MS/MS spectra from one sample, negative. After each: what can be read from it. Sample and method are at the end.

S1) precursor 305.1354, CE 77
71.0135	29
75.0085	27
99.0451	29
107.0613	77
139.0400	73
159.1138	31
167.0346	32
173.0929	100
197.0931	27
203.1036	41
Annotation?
Precursor loses C5H8O4 to 173.0929. Low-mass fragments fit 173.0929 C7H13N2O3-, 159.1138 C7H15N2O2-, 139.0400 C7H7O3-, 107.0613 C6H7N2-, 99.0451 C5H7O2-, 75.0085 C2H3O3-, 71.0135 C3H3O2-. Observed at 867 s.

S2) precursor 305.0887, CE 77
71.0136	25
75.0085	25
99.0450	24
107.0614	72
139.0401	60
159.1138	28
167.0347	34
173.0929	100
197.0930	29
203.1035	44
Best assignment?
Ion formula probably C12H17O9-. This ion alone may not settle the call. Some main peaks are unassigned, so the spectrum may be mixed. The spectrum may be mixed. Observed at 868 s.

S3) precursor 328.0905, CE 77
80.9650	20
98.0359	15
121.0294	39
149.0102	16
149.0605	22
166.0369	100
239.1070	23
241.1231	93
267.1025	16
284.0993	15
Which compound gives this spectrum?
Precursor loses CO2 to 284.0993, C6H10O5 to 166.0369. Low-mass fragments fit 98.0359 C3H4N3O-. Observed at 868 s.

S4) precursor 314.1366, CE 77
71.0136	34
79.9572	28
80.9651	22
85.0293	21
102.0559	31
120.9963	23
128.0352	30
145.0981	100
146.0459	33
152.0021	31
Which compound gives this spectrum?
Low-mass fragments fit 146.0459 C5H8NO4-, 145.0981 C6H13N2O2-, 128.0352 C5H6NO3-, 102.0559 C4H8NO2-, 85.0293 C4H5O2-, 71.0136 C3H3O2-. The spectrum may be mixed. Observed at 868 s.

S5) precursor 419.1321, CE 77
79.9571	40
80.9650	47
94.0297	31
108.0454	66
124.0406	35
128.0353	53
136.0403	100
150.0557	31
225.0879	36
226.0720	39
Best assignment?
Low-mass fragments fit 128.0353 C5H6NO3-, 124.0406 C6H6NO2-, 108.0454 C6H6NO-, 94.0297 C5H4NO-. Ranked ion formulas (unconfirmed): C17H27N2O6S2- 0.13. Observed at 869 s.

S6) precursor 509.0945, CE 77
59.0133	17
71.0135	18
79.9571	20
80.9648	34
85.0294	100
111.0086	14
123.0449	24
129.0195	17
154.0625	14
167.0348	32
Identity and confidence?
Low-mass fragments fit 129.0195 C5H5O4-, 123.0449 C7H7O2-, 111.0086 C5H3O3-, 85.0294 C4H5O2-, 71.0135 C3H3O2-, 59.0133 C2H3O2-. Observed at 869 s.

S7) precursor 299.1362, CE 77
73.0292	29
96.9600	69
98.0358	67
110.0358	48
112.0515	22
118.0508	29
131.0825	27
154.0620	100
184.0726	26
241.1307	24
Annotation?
Low-mass fragments fit 154.0620 C6H8N3O2-, 131.0825 C5H11N2O2-, 118.0508 C4H8NO3-, 112.0515 C4H6N3O-, 110.0358 C4H4N3O-, 98.0358 C3H4N3O-, 73.0292 C3H5O2-. Observed at 871 s.

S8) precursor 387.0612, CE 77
59.0134	17	C2H3O2-
71.0136	21	C3H3O2-
79.9572	17
80.9650	100	HO3S-
85.0293	15	C4H5O2-
89.0243	17	C3H5O3-
101.0243	14	C4H5O3-
113.0245	10	C5H5O3-
113.0356	7
128.0353	11
Annotation?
Likely formula C12H20O12S ([M-H]-, ion C12H19O12S-). (p = 0.86). Observed at 872 s.

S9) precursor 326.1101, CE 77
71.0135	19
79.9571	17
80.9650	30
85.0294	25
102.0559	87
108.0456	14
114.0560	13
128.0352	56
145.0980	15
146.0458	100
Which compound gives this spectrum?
Precursor loses C6H12O6 to 146.0458. Ranked ion formulas (unconfirmed): C12H16N5O6- 0.70; C12H24NO5S2- 0.25. If right, neutral C12H17N5O6, [M-H]-. Assuming C12H16N5O6-: fragment formulas: 146.0458 C5H8NO4-, 145.0980 C6H13N2O2-, 128.0352 C5H6NO3-, 114.0560 C5H8NO2-, 108.0456 C6H6NO-, 102.0559 C4H8NO2-, 85.0294 C4H5O2-, 71.0135 C3H3O2-. Observed at 872 s.

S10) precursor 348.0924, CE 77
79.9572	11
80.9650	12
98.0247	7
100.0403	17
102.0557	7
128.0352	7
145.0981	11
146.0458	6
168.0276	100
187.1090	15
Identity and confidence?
Low-mass fragments fit 146.0458 C5H8NO4-, 145.0981 C6H13N2O2-, 128.0352 C5H6NO3-, 102.0557 C4H8NO2-, 100.0403 C4H6NO2-, 98.0247 C4H4NO2-. Observed at 876 s.

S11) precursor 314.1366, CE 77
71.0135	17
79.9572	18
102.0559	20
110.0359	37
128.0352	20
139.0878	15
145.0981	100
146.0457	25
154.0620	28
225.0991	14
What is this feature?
Low-mass fragments fit 154.0620 C6H8N3O2-, 146.0457 C5H8NO4-, 145.0981 C6H13N2O2-, 139.0878 C7H11N2O-, 128.0352 C5H6NO3-, 110.0359 C4H4N3O-, 102.0559 C4H8NO2-, 71.0135 C3H3O2-. Observed at 876 s.

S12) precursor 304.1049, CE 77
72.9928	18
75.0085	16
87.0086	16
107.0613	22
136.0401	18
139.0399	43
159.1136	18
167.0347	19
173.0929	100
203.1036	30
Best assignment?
Low-mass fragments fit 173.0929 C7H13N2O3-, 159.1136 C7H15N2O2-, 139.0399 C7H7O3-, 107.0613 C6H7N2-, 87.0086 C3H3O3-, 75.0085 C2H3O3-, 72.9928 C2HO3-. Observed at 876 s.

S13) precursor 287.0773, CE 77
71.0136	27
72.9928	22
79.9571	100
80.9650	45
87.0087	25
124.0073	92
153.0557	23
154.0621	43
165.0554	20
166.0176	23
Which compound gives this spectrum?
Low-mass fragments fit 154.0621 C6H8N3O2-, 153.0557 C8H9O3-, 87.0087 C3H3O3-, 72.9928 C2HO3-, 71.0136 C3H3O2-. Observed at 878 s.

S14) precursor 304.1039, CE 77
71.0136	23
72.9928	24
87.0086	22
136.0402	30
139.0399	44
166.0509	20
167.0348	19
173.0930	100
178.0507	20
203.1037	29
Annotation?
Low-mass fragments fit 173.0930 C7H13N2O3-, 139.0399 C7H7O3-, 87.0086 C3H3O3-, 72.9928 C2HO3-, 71.0136 C3H3O2-. Observed at 878 s.

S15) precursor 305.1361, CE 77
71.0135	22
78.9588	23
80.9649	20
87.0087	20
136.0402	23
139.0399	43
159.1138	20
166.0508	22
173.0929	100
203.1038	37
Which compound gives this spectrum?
Precursor loses C5H8O4 to 173.0929. Low-mass fragments fit 173.0929 C7H13N2O3-, 159.1138 C7H15N2O2-, 139.0399 C7H7O3-, 87.0087 C3H3O3-, 71.0135 C3H3O2-. The spectrum may be mixed. Observed at 879 s.

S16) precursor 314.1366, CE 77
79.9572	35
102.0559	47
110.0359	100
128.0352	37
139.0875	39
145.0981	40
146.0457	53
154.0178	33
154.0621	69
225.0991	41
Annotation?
Low-mass fragments fit 154.0621 C6H8N3O2-, 146.0457 C5H8NO4-, 145.0981 C6H13N2O2-, 139.0875 C7H11N2O-, 128.0352 C5H6NO3-, 110.0359 C4H4N3O-, 102.0559 C4H8NO2-. Observed at 879 s.

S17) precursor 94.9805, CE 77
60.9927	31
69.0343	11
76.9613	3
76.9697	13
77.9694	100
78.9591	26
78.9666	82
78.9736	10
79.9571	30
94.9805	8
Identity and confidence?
Reads as inorganic or metal-containing ion. (p = 0.80). Observed at 881 s.

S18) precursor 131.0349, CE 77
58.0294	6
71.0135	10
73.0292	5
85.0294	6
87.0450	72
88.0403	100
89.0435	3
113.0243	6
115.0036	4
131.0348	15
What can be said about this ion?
Ion formula C5H7O4-; adduct and structure open. Some main peaks are unassigned, so the spectrum may be mixed. Observed at 881 s.

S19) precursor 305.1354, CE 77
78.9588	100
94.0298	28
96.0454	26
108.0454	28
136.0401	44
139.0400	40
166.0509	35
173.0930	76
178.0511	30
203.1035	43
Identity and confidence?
Precursor loses C5H8O4 to 173.0930. Low-mass fragments fit 173.0930 C7H13N2O3-, 139.0400 C7H7O3-, 108.0454 C6H6NO-, 96.0454 C5H6NO-, 94.0298 C5H4NO-. The spectrum may be mixed. Observed at 882 s.

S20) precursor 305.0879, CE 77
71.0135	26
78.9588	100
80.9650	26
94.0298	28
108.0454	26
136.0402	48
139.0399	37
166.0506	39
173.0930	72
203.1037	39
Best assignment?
Reads as metal adduct ion. (p = 0.51) The spectrum may be mixed. Observed at 882 s.

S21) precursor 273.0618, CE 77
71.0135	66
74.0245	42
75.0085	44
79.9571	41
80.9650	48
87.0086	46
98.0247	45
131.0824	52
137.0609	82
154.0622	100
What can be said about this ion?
Low-mass fragments fit 154.0622 C6H8N3O2-, 137.0609 C8H9O2-, 98.0247 C4H4NO2-, 87.0086 C3H3O3-, 75.0085 C2H3O3-, 74.0245 C2H4NO2-, 71.0135 C3H3O2-. Commonly read as 74.0245 (glycinate), though other structures fit. Observed at 882 s.

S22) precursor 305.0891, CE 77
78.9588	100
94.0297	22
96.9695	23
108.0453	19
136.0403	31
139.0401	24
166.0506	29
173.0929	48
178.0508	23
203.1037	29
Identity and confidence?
Reads as metal adduct ion. (p = 0.51) The spectrum may be mixed. Observed at 883 s.

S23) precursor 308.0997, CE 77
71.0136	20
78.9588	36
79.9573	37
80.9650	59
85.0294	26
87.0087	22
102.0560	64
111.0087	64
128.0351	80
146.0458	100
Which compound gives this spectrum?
Ranked ion formulas (unconfirmed): C12H22NO4S2- 0.72. If right, neutral C12H23NO4S2, [M-H]-. Assuming C12H22NO4S2-: fragment formulas: 146.0458 C5H8NO4-, 128.0351 C5H6NO3-, 111.0087 C5H3O3-, 102.0560 C4H8NO2-, 87.0087 C3H3O3-, 85.0294 C4H5O2-, 80.9650 HO3S-, 71.0136 C3H3O2-. Observed at 883 s.

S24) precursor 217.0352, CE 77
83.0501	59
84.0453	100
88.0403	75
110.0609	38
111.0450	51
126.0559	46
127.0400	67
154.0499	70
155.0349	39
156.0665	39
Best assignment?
Ion formula probably C8H9O7-. Some main peaks are unassigned, so the spectrum may be mixed. The spectrum may be mixed. Observed at 886 s.

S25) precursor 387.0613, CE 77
59.0135	15	C2H3O2-
71.0135	19	C3H3O2-
79.9572	17
80.9650	100	HO3S-
85.0293	16	C4H5O2-
89.0244	13	C3H5O3-
101.0243	12	C4H5O3-
113.0241	13	C5H5O3-
113.0356	8
128.0351	15
What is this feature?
Likely formula C12H20O12S ([M-H]-, ion C12H19O12S-). (p = 0.84). Observed at 886 s.

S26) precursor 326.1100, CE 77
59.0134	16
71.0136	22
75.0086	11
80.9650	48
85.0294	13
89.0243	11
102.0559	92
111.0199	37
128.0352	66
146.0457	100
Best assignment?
Precursor loses C6H12O6 to 146.0457. Low-mass fragments fit 146.0457 C5H8NO4-, 128.0352 C5H6NO3-, 111.0199 C4H3N2O2-, 102.0559 C4H8NO2-, 89.0243 C3H5O3-, 85.0294 C4H5O2-, 75.0086 C2H3O3-, 71.0136 C3H3O2-, 59.0134 C2H3O2-. Ranked ion formulas (unconfirmed): C12H16N5O6- 0.37; C12H24NO5S2- 0.23. Observed at 887 s.

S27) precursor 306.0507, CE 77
78.9588	100	O3P- metaphosphate
80.9651	5
94.0297	5	C5H4NO-
96.9695	22	H2O4P- dihydrogen phosphate
110.0359	9	C4H4N3O- loss of C5H9O6P
111.0086	6	C5H3O3- loss of C4H10N3O4P
138.0558	5	C7H8NO2- loss of C2H5N2O5P
173.0930	5	C7H13N2O3- loss of C2NO4P
195.0062	5	C5H8O6P- loss of C4H5N3O
203.1036	8
What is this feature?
[M-H]- of C9H14N3O7P, probably 2'-deoxycytidine 5'-monophosphate, Nc1ccn(C2CC(O)C(COP(=O)(O)O)O2)c(=O)n1. (p = 0.88). Observed at 887 s.
Structure candidates for C9H14N3O7P [M-H]-, most likely first: 0.88 2'-deoxycytidine 5'-monophosphate, Nc1ccn(C2CC(O)C(COP(=O)(O)O)O2)c(=O)n1; 0.12 none of these

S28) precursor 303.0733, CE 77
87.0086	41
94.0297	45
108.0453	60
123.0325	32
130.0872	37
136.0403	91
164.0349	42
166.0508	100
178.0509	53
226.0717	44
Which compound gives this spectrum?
Ranked ion formulas (unconfirmed): C13H11N4O5- 0.60. If right, neutral C13H12N4O5, [M-H]-. Assuming C13H11N4O5-: peaks explained: 178.0509 C9H8NO3-, 166.0508 C8H8NO3-, 164.0349 C8H6NO3-, 136.0403 C7H6NO2-, 108.0453 C6H6NO-, 94.0297 C5H4NO-, 87.0086 C3H3O3-. Observed at 887 s.

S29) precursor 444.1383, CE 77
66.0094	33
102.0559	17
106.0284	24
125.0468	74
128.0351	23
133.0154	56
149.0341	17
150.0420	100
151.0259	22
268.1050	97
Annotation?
Precursor loses C6H8O6 to 268.1050. Low-mass fragments fit 128.0351 C5H6NO3-, 102.0559 C4H8NO2-. Observed at 887 s.

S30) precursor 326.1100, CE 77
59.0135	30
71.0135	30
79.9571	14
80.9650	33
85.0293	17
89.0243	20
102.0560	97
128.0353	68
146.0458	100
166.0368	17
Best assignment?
Precursor loses C6H12O6 to 146.0458. Low-mass fragments fit 146.0458 C5H8NO4-, 128.0353 C5H6NO3-, 102.0560 C4H8NO2-, 89.0243 C3H5O3-, 85.0293 C4H5O2-, 71.0135 C3H3O2-, 59.0135 C2H3O2-. Commonly read as 89.0243 (lactate), though other structures fit. Ranked ion formulas (unconfirmed): C12H24NO5S2- 0.25. Observed at 891 s.

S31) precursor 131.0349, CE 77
69.0341	3
71.0135	21	C3H3O2- loss of C2H4O2
85.0294	4	C4H5O2- loss of CH2O2
87.0450	84	C4H7O2- loss of CO2
88.0403	100
89.0437	7
113.0244	6	C5H5O3- loss of H2O
114.0196	5
115.0035	23	C4H3O4- loss of CH4
131.0349	17	C5H7O4- precursor
What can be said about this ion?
Ion formula C5H7O4-; adduct and structure open. (p = 1.00). Observed at 892 s.

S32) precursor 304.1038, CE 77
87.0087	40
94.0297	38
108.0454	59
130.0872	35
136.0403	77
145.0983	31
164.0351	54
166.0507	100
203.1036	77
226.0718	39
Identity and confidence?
Low-mass fragments fit 145.0983 C6H13N2O2-, 130.0872 C6H12NO2-, 108.0454 C6H6NO-, 94.0297 C5H4NO-, 87.0087 C3H3O3-. Observed at 893 s.

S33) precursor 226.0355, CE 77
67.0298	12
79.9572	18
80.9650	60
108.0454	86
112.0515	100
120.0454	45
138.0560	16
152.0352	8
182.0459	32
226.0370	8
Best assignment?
Likely formula C9H9NO6 ([M-H]-, ion C9H8NO6-). Observed at 893 s.

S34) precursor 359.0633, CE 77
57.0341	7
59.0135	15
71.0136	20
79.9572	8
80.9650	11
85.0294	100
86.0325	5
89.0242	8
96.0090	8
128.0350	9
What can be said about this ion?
Ranked ion formulas (unconfirmed): C15H11N4O7- 0.61. If right, neutral C15H12N4O7, [M-H]-. Assuming C15H11N4O7-: peaks explained: 128.0350 C5H6NO3-, 96.0090 C4H2NO2-, 89.0242 C3H5O3-, 85.0294 C4H5O2-, 71.0136 C3H3O2-, 59.0135 C2H3O2-, 57.0341 C3H5O-. Observed at 894 s.

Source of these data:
Study organism: Mus musculus
Acquired on: Thermo Q Exactive Orbitrap
Preparation in this study: Stool homogenized in 50% acetonitrile, extracted with cold methanol containing labelled internal standards; 10 uL injected on HILIC (ZIC-pHILIC) LC-MS, Q Exactive Orbitrap, full scan with polarity switching, 85-1275 m/z; IDEOM processing.
Study design: Germ-free NOD mice were colonized with stool microbiota from human trial participants who did or did not respond to short-chain fatty acid biotherapy. Stool metabolomes of the pups were compared between mice receiving responder and non-responder microbiota.
Sample: chromatography: HILIC; Merck SeQuant ZIC-pHILIC (150 x 2.1mm,5um); material: Feces
Dataset: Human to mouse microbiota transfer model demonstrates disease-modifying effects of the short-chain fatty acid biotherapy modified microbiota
